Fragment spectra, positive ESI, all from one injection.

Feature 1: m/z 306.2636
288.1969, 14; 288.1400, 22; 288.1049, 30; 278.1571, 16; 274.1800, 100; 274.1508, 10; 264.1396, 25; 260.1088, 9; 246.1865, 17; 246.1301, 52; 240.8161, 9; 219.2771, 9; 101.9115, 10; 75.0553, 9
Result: Best ion formula, uncertain: C16H36NO4+. This scan alone may not settle the call. RT = 14.9 min

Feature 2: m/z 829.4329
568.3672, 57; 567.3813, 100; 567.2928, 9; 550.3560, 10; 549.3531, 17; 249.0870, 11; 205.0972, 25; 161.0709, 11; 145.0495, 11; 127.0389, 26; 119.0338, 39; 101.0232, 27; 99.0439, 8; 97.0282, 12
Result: Low-mass fragments fit 145.0495 C6H9O4+, 127.0389 C6H7O3+, 119.0338 C4H7O4+, 101.0232 C4H5O3+, 99.0439 C5H7O2+, 97.0282 C5H5O2+. RT = 14.8 min

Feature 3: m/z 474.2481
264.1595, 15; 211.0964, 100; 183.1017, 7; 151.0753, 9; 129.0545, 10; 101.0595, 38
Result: Ranked ion formulas (unconfirmed): C26H36NO7+ 0.86. Assuming C26H36NO7+: main product ions: 264.1595 C15H22NO3+, 211.0964 C11H15O4+, 183.1017 C10H15O3+, 151.0753 C9H11O2+, 129.0545 C6H9O3+, 101.0595 C5H9O2+. RT = 15.0 min

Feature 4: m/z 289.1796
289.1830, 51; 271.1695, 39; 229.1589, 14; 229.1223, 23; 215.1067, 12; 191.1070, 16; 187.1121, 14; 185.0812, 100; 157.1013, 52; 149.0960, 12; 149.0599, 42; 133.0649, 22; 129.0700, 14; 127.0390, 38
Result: Composition C18H25O3+; not identified further. RT = 14.7 min.
Peak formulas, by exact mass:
  127.0390 C6H7O3+
  129.0700 C10H9+
  133.0649 C9H9O+
  149.0599 C9H9O2+
  149.0960 C10H13O+
  157.1013 C12H13+
  187.1121 C13H15O+
  191.1070 C12H15O2+
  215.1067 C14H15O2+
  229.1223 C15H17O2+
  229.1589 C16H21O+
  271.1695 C18H23O2+
  289.1830 precursor

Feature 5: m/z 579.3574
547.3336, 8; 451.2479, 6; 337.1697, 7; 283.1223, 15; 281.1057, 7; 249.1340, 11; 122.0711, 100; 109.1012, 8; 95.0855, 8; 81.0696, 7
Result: Low-mass fragments fit 122.0711 C6H8N3+, 109.1012 C8H13+, 95.0855 C7H11+, 81.0696 C6H9+. RT = 15.0 min

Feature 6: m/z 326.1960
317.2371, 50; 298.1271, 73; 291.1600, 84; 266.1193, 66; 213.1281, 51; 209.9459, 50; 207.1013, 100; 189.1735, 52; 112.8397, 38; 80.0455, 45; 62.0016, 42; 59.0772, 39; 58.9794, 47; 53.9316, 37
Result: Best ion formula, uncertain: C17H28NO5+. RT = 15.0 min

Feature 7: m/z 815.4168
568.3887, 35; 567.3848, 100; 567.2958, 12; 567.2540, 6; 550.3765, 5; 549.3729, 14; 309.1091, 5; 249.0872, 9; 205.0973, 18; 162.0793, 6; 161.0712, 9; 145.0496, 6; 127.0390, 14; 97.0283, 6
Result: Low-mass fragments fit 145.0496 C6H9O4+, 127.0390 C6H7O3+, 97.0283 C5H5O2+. RT = 14.8 min

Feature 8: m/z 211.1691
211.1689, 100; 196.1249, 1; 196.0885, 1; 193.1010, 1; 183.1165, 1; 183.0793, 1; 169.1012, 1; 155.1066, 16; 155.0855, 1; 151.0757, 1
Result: Ion C13H23O2+, likely [M+H]+ of C13H22O2; structure open. RT = 15.1 min.
Peak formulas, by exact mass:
  155.1066 C9H15O2+
  211.1689 precursor

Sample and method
Source given for the study: environmental samples
Mass spectrometer: Q Exactive
Preparation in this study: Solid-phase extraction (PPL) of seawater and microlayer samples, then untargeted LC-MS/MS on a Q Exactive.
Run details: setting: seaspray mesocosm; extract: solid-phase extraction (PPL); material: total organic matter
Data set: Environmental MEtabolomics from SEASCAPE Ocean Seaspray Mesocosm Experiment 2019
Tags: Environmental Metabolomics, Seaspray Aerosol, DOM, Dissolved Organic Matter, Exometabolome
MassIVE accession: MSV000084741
